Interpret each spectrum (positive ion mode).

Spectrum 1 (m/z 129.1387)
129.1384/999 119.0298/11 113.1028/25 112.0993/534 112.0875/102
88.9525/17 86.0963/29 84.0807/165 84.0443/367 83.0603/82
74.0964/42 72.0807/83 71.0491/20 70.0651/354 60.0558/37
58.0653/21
C7H17N2+; most likely C7H16N2 as [M+H]+. No structure assigned. Eluted at 15 s.

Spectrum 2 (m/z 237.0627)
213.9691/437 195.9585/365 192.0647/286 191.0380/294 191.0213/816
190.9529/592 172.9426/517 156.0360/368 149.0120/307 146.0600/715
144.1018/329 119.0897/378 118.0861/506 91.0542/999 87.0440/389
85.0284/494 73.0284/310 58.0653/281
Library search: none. No formula scored well. Precursor loses C2H6O to 191.0213. Fragments with one fitting formula: 144.1018 C7H14NO2+, 118.0861 C5H12NO2+, 91.0542 C7H7+, 87.0440 C4H7O2+, 85.0284 C4H5O2+, 73.0284 C3H5O2+, 58.0653 C3H8N+. Eluted at 21 s.

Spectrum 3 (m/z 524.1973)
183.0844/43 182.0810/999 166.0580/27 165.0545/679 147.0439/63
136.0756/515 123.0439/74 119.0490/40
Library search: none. No formula scored well. Fragments with one fitting formula: 136.0756 C8H10NO+, 123.0439 C7H7O2+. Eluted at 23 s.

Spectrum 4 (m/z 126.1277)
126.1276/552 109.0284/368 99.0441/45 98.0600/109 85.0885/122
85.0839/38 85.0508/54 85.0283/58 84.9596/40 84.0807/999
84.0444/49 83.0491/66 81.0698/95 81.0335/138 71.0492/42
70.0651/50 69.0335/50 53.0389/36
C8H16N+; most likely C8H16N as [M]+. No structure assigned. Eluted at 25 s.
Candidates for C8H16N [M]+, with the chance of each: dimethyl-bis(prop-2-enyl)azanium, C=CC[N+](C)(C)CC=C (0.15); other (0.85)
Fragment ions: 126.1276 C8H16N+ precursor; 84.0807 C5H10N+; 81.0698 C6H9+; 70.0651 C4H8N+

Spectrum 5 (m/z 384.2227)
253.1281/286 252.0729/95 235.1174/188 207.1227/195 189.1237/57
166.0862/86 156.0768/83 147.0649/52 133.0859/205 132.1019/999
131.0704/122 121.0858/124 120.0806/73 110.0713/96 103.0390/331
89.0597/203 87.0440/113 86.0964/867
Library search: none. Formula candidates: C16H34NO9+ 0.70. Assuming C16H34NO9+: peaks explained: 253.1281 C10H21O7+, 235.1174 C10H19O6+, 207.1227 C9H19O5+, 166.0862 C9H12NO2+, 147.0649 C6H11O4+, 131.0704 C6H11O3+, 121.0858 C5H13O3+, 103.0390 C4H7O3+, 89.0597 C4H9O2+, 87.0440 C4H7O2+. Eluted at 25 s.

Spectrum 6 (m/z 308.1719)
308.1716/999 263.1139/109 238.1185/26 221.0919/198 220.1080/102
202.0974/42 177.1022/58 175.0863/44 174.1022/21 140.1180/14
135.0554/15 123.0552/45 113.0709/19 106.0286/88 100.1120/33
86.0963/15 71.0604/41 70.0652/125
Ion formula probably C14H22N5O3+. Eluted at 27 s.
Fragment ions: 308.1716 C14H22N5O3+ precursor; 263.1139 C12H15N4O3+; 238.1185 C11H16N3O3+; 221.0919 C11H13N2O3+; 220.1080 C11H14N3O2+; 202.0974 C11H12N3O+; 177.1022 C10H13N2O+; 175.0863 C10H11N2O+; 174.1022 C10H12N3+; 140.1180 C7H14N3+; 135.0554 C7H7N2O+; 123.0552 C6H7N2O+; 113.0709 C5H9N2O+; 106.0286 C6H4NO+; 100.1120 C6H14N+; 86.0963 C5H12N+; 71.0604 C3H7N2+; 70.0652 C4H8N+

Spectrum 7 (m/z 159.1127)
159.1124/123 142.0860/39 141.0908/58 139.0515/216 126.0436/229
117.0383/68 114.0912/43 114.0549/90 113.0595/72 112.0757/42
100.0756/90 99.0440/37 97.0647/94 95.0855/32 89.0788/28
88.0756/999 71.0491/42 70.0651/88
C7H15N2O2+; most likely C7H14N2O2 as [M+H]+. No structure assigned. Eluted at 33 s.
Fragment ions: 159.1124 C7H15N2O2+ precursor; 114.0912 C6H12NO+; 114.0549 C5H8NO2+; 113.0595 C6H9O2+; 112.0757 C6H10NO+; 100.0756 C5H10NO+; 97.0647 C6H9O+; 88.0756 C4H10NO+; 71.0491 C4H7O+; 70.0651 C4H8N+

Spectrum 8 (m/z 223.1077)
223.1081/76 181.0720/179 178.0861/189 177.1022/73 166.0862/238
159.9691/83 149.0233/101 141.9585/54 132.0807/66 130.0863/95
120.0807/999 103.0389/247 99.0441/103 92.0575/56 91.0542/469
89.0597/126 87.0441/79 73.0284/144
C11H15N2O3+; most likely C11H14N2O3 as [M+H]+. No structure assigned. Likely class: Carboxylic acids and derivatives. Eluted at 34 s.
Candidates for C11H14N2O3 [M+H]+, with the chance of each: Glycyl-phenylalanine, NCC(=O)NC(Cc1ccccc1)C(=O)O (0.30); other (0.70)
Fragment ions: 223.1081 C11H15N2O3+ precursor; 178.0861 C10H12NO2+; 177.1022 C10H13N2O+; 166.0862 C9H12NO2+; 149.0233 C8H5O3+; 132.0807 C9H10N+; 130.0863 C6H12NO2+; 120.0807 C8H10N+; 103.0389 C4H7O3+; 99.0441 C5H7O2+; 91.0542 C7H7+; 87.0441 C4H7O2+; 73.0284 C3H5O2+

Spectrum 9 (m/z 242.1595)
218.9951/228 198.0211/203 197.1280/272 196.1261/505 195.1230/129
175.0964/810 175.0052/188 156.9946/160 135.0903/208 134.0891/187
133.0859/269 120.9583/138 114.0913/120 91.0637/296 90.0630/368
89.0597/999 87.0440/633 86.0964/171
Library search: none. No formula scored well. Eluted at 34 s.

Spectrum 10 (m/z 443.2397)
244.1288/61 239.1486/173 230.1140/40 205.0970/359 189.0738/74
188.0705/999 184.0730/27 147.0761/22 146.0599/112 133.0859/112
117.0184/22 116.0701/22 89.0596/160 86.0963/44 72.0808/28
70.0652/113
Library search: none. No formula scored well. Fragments with one fitting formula: 89.0596 C4H9O2+, 70.0652 C4H8N+. Eluted at 35 s.

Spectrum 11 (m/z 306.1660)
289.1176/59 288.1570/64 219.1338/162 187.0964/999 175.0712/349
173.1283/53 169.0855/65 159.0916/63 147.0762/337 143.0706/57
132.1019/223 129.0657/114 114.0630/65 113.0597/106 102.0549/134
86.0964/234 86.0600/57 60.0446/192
C12H24N3O6+; most likely C12H23N3O6 as [M+H]+. No structure assigned. A better scan would help confirm this. Eluted at 39 s.
Candidates for C12H23N3O6 [M+H]+, with the chance of each: Ser-Ser-Leu, CC(C)CC(NC(=O)C(CO)NC(=O)C(N)CO)C(=O)O (0.40); Ser-Ser-Ile, CCC(C)C(NC(=O)C(CO)NC(=O)C(N)CO)C(=O)O (0.08); other (0.52)
Fragment ions: 219.1338 C9H19N2O4+; 187.0964 C9H15O4+; 175.0712 C6H11N2O4+; 173.1283 C8H17N2O2+; 169.0855 C9H13O3+; 159.0916 C10H11N2+; 147.0762 C5H11N2O3+; 143.0706 C7H11O3+; 132.1019 C6H14NO2+; 129.0657 C5H9N2O2+; 113.0597 C6H9O2+; 102.0549 C4H8NO2+; 86.0964 C5H12N+; 86.0600 C4H8NO+; 60.0446 C2H6NO+

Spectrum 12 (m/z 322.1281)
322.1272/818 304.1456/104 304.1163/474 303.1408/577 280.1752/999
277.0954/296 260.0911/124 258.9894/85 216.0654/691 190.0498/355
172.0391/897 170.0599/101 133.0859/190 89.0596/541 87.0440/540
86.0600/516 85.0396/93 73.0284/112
C16H20NO6+; most likely C16H19NO6 as [M+H]+. No structure assigned. Eluted at 40 s.
Fragment ions: 322.1272 C16H20NO6+ precursor; 260.0911 C14H14NO4+; 216.0654 C12H10NO3+; 190.0498 C10H8NO3+; 172.0391 C10H6NO2+; 170.0599 C11H8NO+; 89.0596 C4H9O2+; 87.0440 C4H7O2+; 86.0600 C4H8NO+; 73.0284 C3H5O2+

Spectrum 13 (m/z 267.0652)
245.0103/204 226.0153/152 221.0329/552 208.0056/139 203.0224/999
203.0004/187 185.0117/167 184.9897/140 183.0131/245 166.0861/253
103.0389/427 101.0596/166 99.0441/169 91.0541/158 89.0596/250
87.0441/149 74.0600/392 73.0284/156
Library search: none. No formula scored well. Fragments with one fitting formula: 103.0389 C4H7O3+, 101.0596 C5H9O2+, 99.0441 C5H7O2+, 89.0596 C4H9O2+, 87.0441 C4H7O2+, 74.0600 C3H8NO+, 73.0284 C3H5O2+. Eluted at 45 s.

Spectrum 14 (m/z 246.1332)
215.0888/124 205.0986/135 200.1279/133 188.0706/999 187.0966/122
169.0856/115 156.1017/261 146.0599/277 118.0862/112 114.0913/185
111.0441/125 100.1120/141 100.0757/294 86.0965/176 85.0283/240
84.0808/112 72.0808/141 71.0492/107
C11H20NO5+; most likely C11H19NO5 as [M+H]+. No structure assigned. Eluted at 47 s.
Fragment ions: 200.1279 C10H18NO3+; 187.0966 C9H15O4+; 169.0856 C9H13O3+; 156.1017 C8H14NO2+; 146.0599 C9H8NO+; 118.0862 C5H12NO2+; 114.0913 C6H12NO+; 111.0441 C6H7O2+; 100.1120 C6H14N+; 100.0757 C5H10NO+; 86.0965 C5H12N+; 85.0283 C4H5O2+; 84.0808 C5H10N+; 72.0808 C4H10N+; 71.0492 C4H7O+

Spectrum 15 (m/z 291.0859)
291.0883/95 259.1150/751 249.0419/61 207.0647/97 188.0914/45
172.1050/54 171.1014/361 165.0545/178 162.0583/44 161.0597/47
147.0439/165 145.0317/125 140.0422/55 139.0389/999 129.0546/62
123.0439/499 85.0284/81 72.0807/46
[M+H]+ of C15H14O6, probably epicatechin, Oc1cc(O)c2c(c1)OC(c1ccc(O)c(O)c1)C(O)C2. Likely class: Flavonoids. Eluted at 48 s.
Candidates for C15H14O6 [M+H]+, with the chance of each: epicatechin, Oc1cc(O)c2c(c1)OC(c1ccc(O)c(O)c1)C(O)C2 (0.79); Oc1cc(O)c(CC2OC2c2ccc(O)c(O)c2)c(O)c1 (0.03); other (0.18)
Fragment ions: 291.0883 C15H15O6+ precursor; 207.0647 C11H11O4+; 165.0545 C9H9O3+; 161.0597 C10H9O2+; 147.0439 C9H7O2+; 139.0389 C7H7O3+; 129.0546 C6H9O3+; 123.0439 C7H7O2+; 85.0284 C4H5O2+

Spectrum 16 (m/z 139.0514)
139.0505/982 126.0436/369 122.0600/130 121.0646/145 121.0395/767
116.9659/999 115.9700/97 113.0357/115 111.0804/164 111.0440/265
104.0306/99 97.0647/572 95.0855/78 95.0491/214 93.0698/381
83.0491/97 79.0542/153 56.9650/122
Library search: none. No formula scored well. Fragments with one fitting formula: 111.0440 C6H7O2+, 95.0491 C6H7O+, 83.0491 C5H7O+. Eluted at 49 s.

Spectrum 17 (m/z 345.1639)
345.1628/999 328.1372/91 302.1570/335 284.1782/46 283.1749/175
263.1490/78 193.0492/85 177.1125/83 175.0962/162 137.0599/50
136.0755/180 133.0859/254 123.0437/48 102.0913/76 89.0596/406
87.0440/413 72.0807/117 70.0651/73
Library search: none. No formula scored well. Precursor loses NH3 to 328.1372, HNCO to 302.1570. Fragments with one fitting formula: 137.0599 C8H9O2+, 136.0755 C8H10NO+, 123.0437 C7H7O2+, 102.0913 C5H12NO+, 89.0596 C4H9O2+, 87.0440 C4H7O2+, 72.0807 C4H10N+, 70.0651 C4H8N+. Eluted at 49 s.

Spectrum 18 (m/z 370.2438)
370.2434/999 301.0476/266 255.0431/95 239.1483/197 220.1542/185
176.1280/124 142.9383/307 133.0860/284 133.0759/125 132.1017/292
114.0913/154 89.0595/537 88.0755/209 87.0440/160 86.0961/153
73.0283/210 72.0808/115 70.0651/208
C16H36NO8+; most likely C16H35NO8 as [M+H]+. No structure assigned. A better scan would help confirm this. Eluted at 50 s.
Candidates for C16H35NO8 [M+H]+, with the chance of each: OCCOCCNCCOCCOCCOCCOCCOCCO (0.15); OCCOCCOCCOCCNCCOCCOCCOCCO (0.11); OCCOCCOCCN(CCOCCO)CCOCCOCCO (0.10); OCCOCCOCCOCCN(CCOCCO)CCOCCO (in silico) (0.03); other (0.61)
Fragment ions: 370.2434 C16H36NO8+ precursor; 239.1483 C10H23O6+; 220.1542 C10H22NO4+; 176.1280 C8H18NO3+; 132.1017 C6H14NO2+; 114.0913 C6H12NO+; 89.0595 C4H9O2+; 88.0755 C4H10NO+; 87.0440 C4H7O2+; 86.0961 C5H12N+; 73.0283 C3H5O2+; 72.0808 C4H10N+; 70.0651 C4H8N+

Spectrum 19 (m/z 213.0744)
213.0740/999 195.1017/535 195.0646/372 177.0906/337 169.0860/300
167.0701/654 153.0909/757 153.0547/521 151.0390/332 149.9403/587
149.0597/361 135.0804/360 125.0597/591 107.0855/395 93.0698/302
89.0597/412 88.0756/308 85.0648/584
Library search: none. No formula scored well. Precursor loses H2O to 195.0646, CH2O2 to 167.0701. Fragments with one fitting formula: 169.0860 C9H13O3+, 153.0547 C8H9O3+, 135.0804 C9H11O+, 125.0597 C7H9O2+, 107.0855 C8H11+, 93.0698 C7H9+, 89.0597 C4H9O2+, 85.0648 C5H9O+. Eluted at 56 s.

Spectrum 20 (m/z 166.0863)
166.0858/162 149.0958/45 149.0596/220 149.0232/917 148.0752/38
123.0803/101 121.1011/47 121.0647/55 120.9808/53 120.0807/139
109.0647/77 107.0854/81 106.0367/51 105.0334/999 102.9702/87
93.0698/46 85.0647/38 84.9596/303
C9H12NO2+; most likely C9H11NO2 as [M+H]+. No structure assigned. Eluted at 60 s.
Candidates for C9H11NO2 [M+H]+, with the chance of each: 2-aminoethyl benzoate, NCCOC(=O)c1ccccc1 (0.18); other (0.82)
Fragment ions: 166.0858 C9H12NO2+ precursor; 149.0596 C9H9O2+; 123.0803 C8H11O+; 121.0647 C8H9O+; 120.0807 C8H10N+; 109.0647 C7H9O+; 107.0854 C8H11+; 105.0334 C7H5O+; 93.0698 C7H9+

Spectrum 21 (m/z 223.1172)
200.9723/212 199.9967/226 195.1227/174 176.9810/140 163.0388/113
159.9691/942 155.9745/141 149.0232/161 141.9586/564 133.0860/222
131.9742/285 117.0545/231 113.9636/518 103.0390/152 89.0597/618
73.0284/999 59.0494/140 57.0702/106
[M+H]+ of C9H18O6; a weak lead is 2-[2-[2-(2-hydroxyethoxy)ethoxy]ethoxy]ethyl formate, O=COCCOCCOCCOCCO or something close to it. Eluted at 64 s.

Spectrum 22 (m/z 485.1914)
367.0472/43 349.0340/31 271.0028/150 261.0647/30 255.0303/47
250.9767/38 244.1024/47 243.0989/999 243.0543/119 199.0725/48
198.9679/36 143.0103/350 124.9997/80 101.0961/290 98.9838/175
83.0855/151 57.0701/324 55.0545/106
Tentatively 2-butoxyethyl 2-hydroxyethyl hydrogen phosphate, CCCCOCCOP(=O)(O)OCCO (C8H19O6P, [2M+H]+). Another ion of the same compound would help confirm this. Eluted at 78 s.
Fragment ions: 243.0989 C8H20O6P+; 243.0543 C7H17O5P2+; 199.0725 C6H16O5P+; 143.0103 C2H8O5P+; 124.9997 C2H6O4P+; 101.0961 C6H13O+; 98.9838 H4O4P+; 83.0855 C6H11+; 57.0701 C4H9+; 55.0545 C4H7+

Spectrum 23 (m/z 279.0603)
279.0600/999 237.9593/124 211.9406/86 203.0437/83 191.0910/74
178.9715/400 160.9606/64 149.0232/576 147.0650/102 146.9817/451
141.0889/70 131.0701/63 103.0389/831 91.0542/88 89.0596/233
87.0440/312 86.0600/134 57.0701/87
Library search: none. No formula scored well. Fragments with one fitting formula: 147.0650 C6H11O4+, 131.0701 C6H11O3+, 103.0389 C4H7O3+, 91.0542 C7H7+, 89.0596 C4H9O2+, 87.0440 C4H7O2+, 86.0600 C4H8NO+, 57.0701 C4H9+. Eluted at 83 s.

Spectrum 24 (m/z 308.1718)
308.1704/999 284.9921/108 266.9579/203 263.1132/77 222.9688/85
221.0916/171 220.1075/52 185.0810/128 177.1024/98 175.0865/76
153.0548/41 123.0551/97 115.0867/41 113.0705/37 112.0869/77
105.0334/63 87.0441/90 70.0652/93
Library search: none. No formula scored well. Precursor loses C2H7N to 263.1132. Fragments with one fitting formula: 123.0551 C6H7N2O+, 115.0867 C5H11N2O+, 113.0705 C5H9N2O+, 112.0869 C5H10N3+, 87.0441 C4H7O2+, 70.0652 C4H8N+. Eluted at 83 s.

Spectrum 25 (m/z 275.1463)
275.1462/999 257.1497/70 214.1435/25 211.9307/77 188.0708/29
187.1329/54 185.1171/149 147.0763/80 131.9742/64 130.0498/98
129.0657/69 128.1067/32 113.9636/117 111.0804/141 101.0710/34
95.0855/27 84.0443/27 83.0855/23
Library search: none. No formula scored well. Fragments with one fitting formula: 129.0657 C5H9N2O2+, 128.1067 C7H14NO+, 111.0804 C7H11O+, 101.0710 C4H9N2O+, 95.0855 C7H11+, 84.0443 C4H6NO+, 83.0855 C6H11+. Eluted at 88 s.

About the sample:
Source given for the study: built environment
MS platform: Q Exactive
Preparation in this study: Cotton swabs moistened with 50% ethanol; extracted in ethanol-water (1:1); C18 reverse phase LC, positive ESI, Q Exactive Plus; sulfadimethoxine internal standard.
Surface location: elevatorFloor
Method: C18 positive ESI Q Exactive Plus
Extract: 50% ethanol
Setting: research building
Material: linoleum surface swab
Study: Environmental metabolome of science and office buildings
Tags: built environment
